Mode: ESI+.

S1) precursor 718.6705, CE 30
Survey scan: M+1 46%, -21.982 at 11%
282.279(100%) C18H36NO+,
339.291(41%),
127.035(12%),
536.705(11%),
89.059(11%),
88.112(11%) C5H14N+
Best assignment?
Best ion formula, uncertain: C44H89NNaO4+. Another ion of the same compound would help confirm this. Retention time: 19.6 min.

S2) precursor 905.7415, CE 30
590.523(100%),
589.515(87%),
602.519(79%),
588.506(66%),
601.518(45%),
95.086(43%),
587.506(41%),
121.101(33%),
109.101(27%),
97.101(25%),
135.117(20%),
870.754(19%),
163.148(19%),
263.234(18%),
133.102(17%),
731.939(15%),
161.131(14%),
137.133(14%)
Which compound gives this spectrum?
Best ion formula, uncertain: C58H98NO6+. The selected precursor is its M+1 isotope peak. The spectrum may be mixed. Retention time: 19.6 min.

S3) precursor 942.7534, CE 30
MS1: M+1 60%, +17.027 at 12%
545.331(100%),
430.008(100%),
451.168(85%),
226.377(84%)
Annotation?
Best ion formula, uncertain: C61H100NO6+. A better scan would help confirm this. Retention time: 19.6 min.

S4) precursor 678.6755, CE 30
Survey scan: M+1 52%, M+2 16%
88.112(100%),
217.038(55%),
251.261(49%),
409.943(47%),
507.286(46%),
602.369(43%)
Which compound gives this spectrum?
Best ion formula, uncertain: C44H88NO3+. A better scan would help confirm this. Much of the strong signal is not assigned to this ion. Retention time: 19.6 min.

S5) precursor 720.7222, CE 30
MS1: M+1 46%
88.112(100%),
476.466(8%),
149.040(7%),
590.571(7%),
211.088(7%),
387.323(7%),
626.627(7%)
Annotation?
Fragments with one fitting formula: 88.112 C5H14N+. Candidate ion formulas, none certain: C47H94NO3+ (score 0.40, explains 38%). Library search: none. Retention time: 19.6 min.

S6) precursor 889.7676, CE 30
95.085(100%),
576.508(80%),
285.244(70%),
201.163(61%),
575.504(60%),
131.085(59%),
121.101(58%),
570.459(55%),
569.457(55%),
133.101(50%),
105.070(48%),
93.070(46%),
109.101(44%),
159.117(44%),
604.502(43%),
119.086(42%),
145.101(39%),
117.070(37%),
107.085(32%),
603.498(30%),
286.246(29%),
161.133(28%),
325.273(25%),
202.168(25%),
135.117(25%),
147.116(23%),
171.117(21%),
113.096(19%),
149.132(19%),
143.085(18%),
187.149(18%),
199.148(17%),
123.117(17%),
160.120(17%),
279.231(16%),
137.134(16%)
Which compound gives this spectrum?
Best ion formula, uncertain: C55H102NO7+. Likely class: Glycerolipids. The selected precursor is its M+1 isotope peak. The spectrum may be mixed. Retention time: 19.6 min.

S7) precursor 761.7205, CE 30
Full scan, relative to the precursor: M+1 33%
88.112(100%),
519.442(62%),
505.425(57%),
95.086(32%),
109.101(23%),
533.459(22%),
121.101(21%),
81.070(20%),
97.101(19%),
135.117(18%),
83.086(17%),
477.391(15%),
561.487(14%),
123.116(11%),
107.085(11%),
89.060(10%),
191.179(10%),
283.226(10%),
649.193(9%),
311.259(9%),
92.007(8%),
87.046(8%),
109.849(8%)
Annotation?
Fragments with one fitting formula: 135.117 C10H15+, 123.116 C9H15+, 121.101 C9H13+, 109.101 C8H13+, 107.085 C8H11+, 97.101 C7H13+, 95.086 C7H11+, 89.060 C4H9O2+, 88.112 C5H14N+, 83.086 C6H11+, 81.070 C6H9+. No formula scored well. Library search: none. Retention time: 19.6 min.

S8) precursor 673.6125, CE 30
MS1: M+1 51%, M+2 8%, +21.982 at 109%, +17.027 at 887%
97.101(100%) C7H13+,
279.232(97%) C18H31O2+,
261.221(75%) C18H29O+,
111.117(67%) C8H15+,
83.085(59%) C6H11+,
95.085(57%) C7H11+,
109.101(52%) C8H13+,
81.070(45%) C6H9+,
243.211(37%) C18H27+,
123.117(30%) C9H15+,
85.101(27%) C6H13+,
71.086(27%) C5H11+,
149.132(22%) C11H17+,
125.132(21%) C9H17+,
181.123(21%) C11H17O2+,
147.117(20%) C11H15+,
135.117(20%) C10H15+,
89.059(19%),
133.086(18%),
163.148(17%) C12H19+,
121.101(15%) C9H13+,
137.132(15%) C10H17+,
88.112(14%),
177.164(12%) C13H21+,
195.137(12%) C12H19O2+,
107.086(12%) C8H11+,
163.112(12%),
161.132(12%) C12H17+,
151.148(11%) C11H19+,
280.235(11%),
165.127(11%) C11H17O+,
233.225(11%) C17H29+,
149.096(10%) C10H13O+,
145.077(10%),
248.253(10%),
123.080(10%) C8H11O+
Identity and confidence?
Best ion formula, uncertain: C44H81O4+. Retention time: 19.6 min.

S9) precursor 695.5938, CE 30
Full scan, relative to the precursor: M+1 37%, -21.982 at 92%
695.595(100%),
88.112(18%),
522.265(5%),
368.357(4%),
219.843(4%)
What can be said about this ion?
Best ion formula, uncertain: C44H80NaO4+. Another ion of the same compound would help confirm this. Retention time: 19.6 min.

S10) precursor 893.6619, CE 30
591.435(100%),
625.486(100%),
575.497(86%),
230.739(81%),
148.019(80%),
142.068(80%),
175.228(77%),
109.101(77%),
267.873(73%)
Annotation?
Best ion formula, uncertain: C57H90NaO6+. Another ion of the same compound would help confirm this. The spectrum may be mixed. Retention time: 19.6 min.

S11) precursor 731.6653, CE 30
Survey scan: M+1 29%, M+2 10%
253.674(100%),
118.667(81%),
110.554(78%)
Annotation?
Best ion formula, uncertain: C46H87N2O4+. Another ion of the same compound would help confirm this. Retention time: 19.6 min.

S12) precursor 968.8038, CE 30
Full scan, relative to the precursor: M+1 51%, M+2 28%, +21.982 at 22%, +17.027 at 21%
282.279(100%) C18H36NO+,
283.283(5%),
119.085(4%) C9H11+,
121.102(3%),
282.319(3%),
107.086(3%)
What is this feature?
Best ion formula, uncertain: C57H111NO8P+. Retention time: 19.6 min.
Structure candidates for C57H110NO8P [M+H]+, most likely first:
  CCCCCCCCC=CCCCCCCCC(=O)OC(COC=CCCCCCCCCCCCCCCCC)COP(=O)(O)OCCNC(=O)CCCCCCCCCCCCCCC (25%)
  CCCCCC=CCC=CCCCCCCCCCC(=O)OC(COCCCCCCCCCCCCCCCC)COP(=O)(O)OCCNC(=O)CCCCCCCCCCCCCCC (4%)
  CCCCC=CCCCCCCCC(=O)OC(COCCCCCCCCCCCCC=CCCCCCCCC)COP(=O)(O)OCCNC(=O)CCCCCCCCCCCCCCC (3%)
  other (68%)

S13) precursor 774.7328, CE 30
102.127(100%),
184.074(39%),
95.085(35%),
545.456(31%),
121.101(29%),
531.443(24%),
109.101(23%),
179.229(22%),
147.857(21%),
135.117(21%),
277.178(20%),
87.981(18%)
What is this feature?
Fragments with one fitting formula: 121.101 C9H13+, 109.101 C8H13+, 102.127 C6H16N+, 95.085 C7H11+. No formula scored well. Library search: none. The spectrum may be mixed. Retention time: 19.6 min.

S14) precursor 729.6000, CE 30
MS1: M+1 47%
729.598(100%) C44H82NaO6+ (precursor),
571.468(10%) C35H64NaO4+ loss of C9H18O2,
95.085(9%) C7H11+,
461.365(8%),
439.375(7%) C25H52NaO4+,
487.375(6%) C29H52NaO4+,
658.774(6%),
216.158(6%)
Annotation?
Best ion formula, uncertain: C44H82NaO6+. Retention time: 19.6 min.

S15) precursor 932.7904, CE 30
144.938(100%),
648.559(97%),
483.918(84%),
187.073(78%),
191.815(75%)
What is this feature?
Best ion formula, uncertain: C57H106NO8+. A better scan would help confirm this. The spectrum may be mixed. Retention time: 19.6 min.

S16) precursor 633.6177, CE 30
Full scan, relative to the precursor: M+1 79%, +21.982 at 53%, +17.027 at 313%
95.085(100%) C7H11+,
109.101(84%) C8H13+,
81.070(83%) C6H9+,
83.086(54%) C6H11+,
137.132(48%) C10H17+,
88.112(45%),
69.070(44%) C5H9+,
123.117(42%) C9H15+,
220.746(38%)
Identity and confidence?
Best ion formula, uncertain: C42H81O3+. Another ion of the same compound would help confirm this. Retention time: 19.7 min.

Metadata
Acquired on: Thermo Orbitrap ID-X Tribrid
Run type: pooled QC
Method: positive mode lipidomics, C18
Run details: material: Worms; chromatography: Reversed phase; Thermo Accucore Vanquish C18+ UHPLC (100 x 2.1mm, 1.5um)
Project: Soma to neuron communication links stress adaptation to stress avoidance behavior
